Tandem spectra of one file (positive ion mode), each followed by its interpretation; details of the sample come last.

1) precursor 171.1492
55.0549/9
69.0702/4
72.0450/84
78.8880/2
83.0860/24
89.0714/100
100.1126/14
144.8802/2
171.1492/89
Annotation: C9H19N2O+; most likely C9H18N2O as [M+H]+. No structure assigned. (p = 0.90). Elutes at 4.3 min.
Annotated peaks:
- 171.1492 C9H19N2O+ precursor
- 100.1126 C6H14N+ (loss of C3H5NO)
- 89.0714 C3H9N2O+ (loss of C6H10)
- 83.0860 C6H11+ (loss of C3H8N2O)
- 72.0450 C3H6NO+ (loss of C6H13N)
- 69.0702 C5H9+
- 55.0549 C4H7+
Chance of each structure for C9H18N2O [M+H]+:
- 3-Cyclohexyl-1,1-dimethylurea, CN(C)C(=O)NC1CCCCC1 28%
- none of these 72%

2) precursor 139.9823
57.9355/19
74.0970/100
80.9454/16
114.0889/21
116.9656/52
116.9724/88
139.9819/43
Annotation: Likely inorganic or metal-containing ion. (p = 0.80). Elutes at 4.2 min.

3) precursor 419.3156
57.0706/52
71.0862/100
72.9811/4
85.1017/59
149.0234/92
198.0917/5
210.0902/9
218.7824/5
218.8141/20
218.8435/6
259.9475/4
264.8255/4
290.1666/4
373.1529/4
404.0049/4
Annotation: C26H43O4+; most likely C26H42O4 as [M+H]+. No structure assigned. Likely class: Benzene and substituted derivatives. (p = 0.96). Elutes at 4.1 min.
Annotated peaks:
- 149.0234 C8H5O3+
- 85.1017 C6H13+
- 71.0862 C5H11+
- 57.0706 C4H9+
Chance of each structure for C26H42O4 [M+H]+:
- Diisononyl phthalate, CC(C)CCCCCCOC(=O)c1ccccc1C(=O)OCCCCCCC(C)C 30%
- Bis(3,5,5-trimethylhexyl) phthalate, CC(CCOC(=O)c1ccccc1C(=O)OCCC(C)CC(C)(C)C)CC(C)(C)C 5%
- bis(2,4-dimethylheptyl) benzene-1,2-dicarboxylate, CCCC(C)CC(C)COC(=O)c1ccccc1C(=O)OCC(C)CC(C)CCC 3%
- none of these 62%

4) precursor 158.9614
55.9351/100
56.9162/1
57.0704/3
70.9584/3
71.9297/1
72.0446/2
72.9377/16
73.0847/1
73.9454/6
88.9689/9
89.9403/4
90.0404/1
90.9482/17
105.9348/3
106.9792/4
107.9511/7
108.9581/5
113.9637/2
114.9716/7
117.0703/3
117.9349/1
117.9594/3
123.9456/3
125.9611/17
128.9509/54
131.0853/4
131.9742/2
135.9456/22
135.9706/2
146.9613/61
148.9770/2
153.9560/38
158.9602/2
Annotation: Likely inorganic or metal-containing ion. (p = 0.80). Elutes at 4.2 min.

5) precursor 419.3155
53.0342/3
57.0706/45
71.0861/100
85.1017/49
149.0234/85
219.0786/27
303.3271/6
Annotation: C26H43O4+; most likely C26H42O4 as [M+H]+. No structure assigned. Likely class: Benzene and substituted derivatives. (p = 0.97). Elutes at 4.3 min.
Annotated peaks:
- 149.0234 C8H5O3+
- 85.1017 C6H13+
- 71.0861 C5H11+
- 57.0706 C4H9+
Chance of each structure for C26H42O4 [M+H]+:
- Diisononyl phthalate, CC(C)CCCCCCOC(=O)c1ccccc1C(=O)OCCCCCCC(C)C 30%
- Bis(3,5,5-trimethylhexyl) phthalate, CC(CCOC(=O)c1ccccc1C(=O)OCCC(C)CC(C)(C)C)CC(C)(C)C 5%
- bis(2,4-dimethylheptyl) benzene-1,2-dicarboxylate, CCCC(C)CC(C)COC(=O)c1ccccc1C(=O)OCC(C)CC(C)CCC 3%
- none of these 62%

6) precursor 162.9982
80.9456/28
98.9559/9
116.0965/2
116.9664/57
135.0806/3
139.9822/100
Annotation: Likely inorganic or metal-containing ion. (p = 0.80). Elutes at 4.2 min.

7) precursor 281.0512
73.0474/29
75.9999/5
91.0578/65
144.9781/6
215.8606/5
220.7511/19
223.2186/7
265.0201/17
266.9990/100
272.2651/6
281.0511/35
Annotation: Likely siloxane background ion. (p = 0.95). Elutes at 4.1 min.

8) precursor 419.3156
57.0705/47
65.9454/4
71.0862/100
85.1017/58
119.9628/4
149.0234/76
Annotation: C26H43O4+; most likely C26H42O4 as [M+H]+. No structure assigned. Likely class: Benzene and substituted derivatives. (p = 0.98). Elutes at 4.2 min.
Annotated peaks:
- 149.0234 C8H5O3+
- 85.1017 C6H13+
- 71.0862 C5H11+
- 57.0705 C4H9+
Chance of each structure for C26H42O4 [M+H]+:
- Diisononyl phthalate, CC(C)CCCCCCOC(=O)c1ccccc1C(=O)OCCCCCCC(C)C 30%
- Bis(3,5,5-trimethylhexyl) phthalate, CC(CCOC(=O)c1ccccc1C(=O)OCCC(C)CC(C)(C)C)CC(C)(C)C 5%
- bis(2,4-dimethylheptyl) benzene-1,2-dicarboxylate, CCCC(C)CC(C)COC(=O)c1ccccc1C(=O)OCC(C)CC(C)CCC 3%
- none of these 62%

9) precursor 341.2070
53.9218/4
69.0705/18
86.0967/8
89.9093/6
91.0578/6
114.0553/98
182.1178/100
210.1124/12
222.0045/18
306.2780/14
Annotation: C17H29N2O5+; most likely C17H28N2O5 as [M+H]+. No structure assigned. Likely class: Carboxylic acids and derivatives. (p = 0.88). Elutes at 4.2 min.
Annotated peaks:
- 210.1124 C11H16NO3+
- 182.1178 C10H16NO2+
- 114.0553 C5H8NO2+
- 86.0967 C5H12N+
- 69.0705 C5H9+

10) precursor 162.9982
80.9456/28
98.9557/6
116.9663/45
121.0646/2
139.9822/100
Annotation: Likely inorganic or metal-containing ion. (p = 0.80). Elutes at 4.3 min.

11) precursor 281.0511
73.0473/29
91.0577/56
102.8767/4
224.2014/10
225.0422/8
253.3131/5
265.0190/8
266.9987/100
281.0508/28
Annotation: Likely siloxane background ion. (p = 0.95). Elutes at 4.2 min.

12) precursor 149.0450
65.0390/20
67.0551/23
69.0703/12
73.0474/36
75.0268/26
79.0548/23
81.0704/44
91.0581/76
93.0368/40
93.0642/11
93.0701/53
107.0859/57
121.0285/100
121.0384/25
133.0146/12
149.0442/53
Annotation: Fragments with one fitting formula: 79.0548 C6H7+. Elutes at 4.2 min.

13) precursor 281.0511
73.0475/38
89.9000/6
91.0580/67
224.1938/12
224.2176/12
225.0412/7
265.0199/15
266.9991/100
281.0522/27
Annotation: Likely siloxane background ion. (p = 0.95). Elutes at 4.2 min.

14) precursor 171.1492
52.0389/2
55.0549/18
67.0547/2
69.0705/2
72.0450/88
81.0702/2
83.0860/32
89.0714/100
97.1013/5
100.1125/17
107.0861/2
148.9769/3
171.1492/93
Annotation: C9H19N2O+; most likely C9H18N2O as [M+H]+. No structure assigned. (p = 0.89). Elutes at 4.1 min.
Annotated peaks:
- 171.1492 C9H19N2O+ precursor
- 100.1125 C6H14N+ (loss of C3H5NO)
- 97.1013 C7H13+ (loss of C2H6N2O)
- 89.0714 C3H9N2O+ (loss of C6H10)
- 83.0860 C6H11+ (loss of C3H8N2O)
- 72.0450 C3H6NO+ (loss of C6H13N)
- 55.0549 C4H7+
Chance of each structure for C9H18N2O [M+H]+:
- 3-Cyclohexyl-1,1-dimethylurea, CN(C)C(=O)NC1CCCCC1 28%
- none of these 72%

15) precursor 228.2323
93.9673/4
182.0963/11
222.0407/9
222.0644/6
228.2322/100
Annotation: Tentative composition C14H30NO+. This scan alone may not settle the call. Elutes at 4.1 min.

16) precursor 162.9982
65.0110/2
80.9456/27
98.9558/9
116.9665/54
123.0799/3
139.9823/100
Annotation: Likely inorganic or metal-containing ion. (p = 0.80). Elutes at 4.1 min.

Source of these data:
The study covers: Botrytis cinerea, Bacillus subtilis
Instrument: Q Exactive HF
Preparation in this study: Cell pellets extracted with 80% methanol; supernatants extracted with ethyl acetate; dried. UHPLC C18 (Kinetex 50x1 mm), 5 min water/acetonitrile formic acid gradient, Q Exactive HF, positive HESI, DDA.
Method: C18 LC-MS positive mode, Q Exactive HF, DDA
Dataset: Botrytis-Bacillus - Interaction
